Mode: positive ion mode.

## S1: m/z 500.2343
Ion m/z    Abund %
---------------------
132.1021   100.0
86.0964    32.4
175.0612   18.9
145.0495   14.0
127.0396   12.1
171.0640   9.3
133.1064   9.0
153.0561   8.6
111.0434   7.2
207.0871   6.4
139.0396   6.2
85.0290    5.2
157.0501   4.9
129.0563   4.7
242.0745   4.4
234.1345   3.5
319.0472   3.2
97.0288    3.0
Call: Ion formula probably C20H38NO13+. (p = 0.55). Elutes at 0.4 min.
Annotated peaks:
85.0290 = C4H5O2+
86.0964 = C5H12N+
111.0434 = C6H7O2+
127.0396 = C6H7O3+
132.1021 = C6H14NO2+
139.0396 = C7H7O3+
145.0495 = C6H9O4+
157.0501 = C7H9O4+
207.0871 = C8H15O6+

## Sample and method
Source given for the study: food metagenome
Acquired on: maXis
Study design: A large collection of diverse food and beverage samples analysed by untargeted LC-MS/MS under the Global FoodOmics protocol. The data are used to build a food chemical inventory and molecular family trees (Qemistree). There is no experimental intervention.
Method: dilution 1x
Material: marigold
Data set: GFOP - subsets - Qemistree
Repository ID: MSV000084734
